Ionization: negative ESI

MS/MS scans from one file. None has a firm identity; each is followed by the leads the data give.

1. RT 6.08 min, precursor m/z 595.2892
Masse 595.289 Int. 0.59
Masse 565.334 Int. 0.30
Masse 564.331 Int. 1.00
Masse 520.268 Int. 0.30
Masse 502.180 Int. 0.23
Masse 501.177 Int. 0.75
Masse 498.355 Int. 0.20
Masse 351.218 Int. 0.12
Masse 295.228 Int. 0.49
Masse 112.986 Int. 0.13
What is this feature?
Composition C27H48O12P-; not identified further. This scan alone may not settle the call. Some main peaks are unassigned, so the spectrum may be mixed.

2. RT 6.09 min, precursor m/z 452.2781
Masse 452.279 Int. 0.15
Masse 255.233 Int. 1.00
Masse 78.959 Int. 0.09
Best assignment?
Tentatively the lipid LPE 16:0 (C21H44NO7P, [M-H]-).
Fragment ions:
  78.959 O3P-
  255.233 C16H31O2- (loss of C5H12NO5P)
  452.279 C21H43NO7P- precursor

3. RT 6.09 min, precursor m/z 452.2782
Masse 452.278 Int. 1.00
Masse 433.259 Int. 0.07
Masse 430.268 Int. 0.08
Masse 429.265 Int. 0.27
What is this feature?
Composition C21H43NO7P-; not identified further. This scan alone may not settle the call.

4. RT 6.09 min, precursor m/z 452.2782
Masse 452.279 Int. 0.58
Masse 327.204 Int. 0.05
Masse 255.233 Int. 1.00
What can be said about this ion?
Tentatively the lipid LPE 16:0 (C21H44NO7P, [M-H]-). This scan alone may not settle the call.
Fragment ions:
  255.233 C16H31O2- (loss of C5H12NO5P)
  452.279 C21H43NO7P- precursor

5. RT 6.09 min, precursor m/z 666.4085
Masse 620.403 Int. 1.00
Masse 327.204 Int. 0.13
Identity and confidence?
Composition C33H56N5O9-; not identified further. Likely class: Peptidomimetics.
Fragment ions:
  327.204 C15H27N4O4-
  620.403 C32H54N5O7- (loss of CH2O2)

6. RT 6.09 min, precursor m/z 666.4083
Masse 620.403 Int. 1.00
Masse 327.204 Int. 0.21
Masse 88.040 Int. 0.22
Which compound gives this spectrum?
Tentative composition C33H56N5O9-.
Fragment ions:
  88.040 C3H6NO2-
  327.204 C15H27N4O4-
  620.403 C32H54N5O7- (loss of CH2O2)

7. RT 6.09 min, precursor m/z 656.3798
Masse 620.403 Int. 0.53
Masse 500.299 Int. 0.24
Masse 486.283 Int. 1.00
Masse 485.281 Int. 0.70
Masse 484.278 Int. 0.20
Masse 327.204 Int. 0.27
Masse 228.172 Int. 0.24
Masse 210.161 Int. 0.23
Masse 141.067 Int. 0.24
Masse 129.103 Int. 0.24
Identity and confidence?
Ion C32H55ClN5O7-, likely [M+Cl]- of C32H55N5O7; structure open. This ion alone may not settle the call.
Fragment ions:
  129.103 C6H13N2O-
  141.067 C6H9N2O2-
  210.161 C11H20N3O-
  228.172 C11H22N3O2-
  327.204 C15H27N4O4-
  484.278 C22H38N5O7- (loss of C10H17Cl)
  620.403 C32H54N5O7- (loss of HCl)

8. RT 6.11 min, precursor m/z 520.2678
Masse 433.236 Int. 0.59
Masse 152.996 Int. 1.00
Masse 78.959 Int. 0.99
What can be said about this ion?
Ion C24H43NO9P-, likely [M-H]- of C24H44NO9P; structure open.
Fragment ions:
  78.959 O3P-
  152.996 C3H6O5P-
  433.236 C21H38O7P- (loss of C3H5NO2)

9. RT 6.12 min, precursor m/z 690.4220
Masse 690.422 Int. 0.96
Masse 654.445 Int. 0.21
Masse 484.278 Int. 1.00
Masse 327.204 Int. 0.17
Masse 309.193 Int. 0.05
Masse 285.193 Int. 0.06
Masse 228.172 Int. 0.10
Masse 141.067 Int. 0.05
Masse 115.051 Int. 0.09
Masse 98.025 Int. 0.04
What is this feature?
Ion C33H61ClN5O8-, likely [M+Cl]- of C33H61N5O8; structure open.
Fragment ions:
  98.025 C4H4NO2-
  115.051 C4H7N2O2-
  141.067 C6H9N2O2-
  228.172 C11H22N3O2-
  285.193 C13H25N4O3-
  327.204 C15H27N4O4-
  484.278 C22H38N5O7-
  654.445 C33H60N5O8- (loss of HCl)
  690.422 C33H61ClN5O8- precursor

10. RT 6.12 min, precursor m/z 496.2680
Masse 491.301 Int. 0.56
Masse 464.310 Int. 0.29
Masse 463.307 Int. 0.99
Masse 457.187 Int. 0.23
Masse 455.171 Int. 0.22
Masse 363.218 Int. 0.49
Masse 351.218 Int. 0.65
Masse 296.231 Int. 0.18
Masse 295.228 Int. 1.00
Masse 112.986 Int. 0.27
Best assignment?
Composition C22H43NO9P-; not identified further. This scan alone may not settle the call. Some main peaks are unassigned, so the spectrum may be mixed.

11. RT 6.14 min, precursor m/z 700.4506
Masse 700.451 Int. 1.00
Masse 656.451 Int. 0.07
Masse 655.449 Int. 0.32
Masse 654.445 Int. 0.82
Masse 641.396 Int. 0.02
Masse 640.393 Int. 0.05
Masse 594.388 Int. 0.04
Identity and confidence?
Composition C34H62N5O10-; not identified further. This scan alone may not settle the call.
Fragment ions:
  594.388 C30H52N5O7- (loss of C4H10O3)
  640.393 C31H54N5O9- (loss of C3H8O)
  654.445 C33H60N5O8- (loss of CH2O2)
  700.451 C34H62N5O10- precursor

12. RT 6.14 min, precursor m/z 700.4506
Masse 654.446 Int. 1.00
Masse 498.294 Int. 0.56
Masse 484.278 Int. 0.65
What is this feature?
Composition C34H62N5O10-; not identified further. This scan alone may not settle the call.
Fragment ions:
  484.278 C22H38N5O7-
  498.294 C23H40N5O7-
  654.446 C33H60N5O8- (loss of CH2O2)

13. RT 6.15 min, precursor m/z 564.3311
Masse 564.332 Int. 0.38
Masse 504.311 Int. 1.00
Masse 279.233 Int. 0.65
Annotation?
Ion C27H51NO9P-, likely [M+HCOO]- of C26H50NO7P; structure open.
Fragment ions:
  279.233 C18H31O2-
  504.311 C25H47NO7P- (loss of C2H4O2)
  564.332 C27H51NO9P- precursor

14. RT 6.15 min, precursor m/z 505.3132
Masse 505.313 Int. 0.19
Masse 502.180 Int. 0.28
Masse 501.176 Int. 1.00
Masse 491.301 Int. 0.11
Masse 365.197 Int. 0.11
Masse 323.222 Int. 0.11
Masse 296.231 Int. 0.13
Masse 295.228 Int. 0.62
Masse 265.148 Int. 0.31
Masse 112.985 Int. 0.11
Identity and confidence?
Composition C25H47NO7P-; not identified further. The selected precursor is its M+1 isotope peak.

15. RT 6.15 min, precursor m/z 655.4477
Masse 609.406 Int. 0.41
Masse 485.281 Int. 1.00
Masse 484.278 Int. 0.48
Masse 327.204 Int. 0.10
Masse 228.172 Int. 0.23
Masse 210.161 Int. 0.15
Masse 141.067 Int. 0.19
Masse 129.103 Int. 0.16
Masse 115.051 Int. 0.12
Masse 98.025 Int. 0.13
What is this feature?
Ion C33H60N5O8-, likely [M-H]- of C33H61N5O8; structure open. The selected precursor is its M+1 isotope peak.
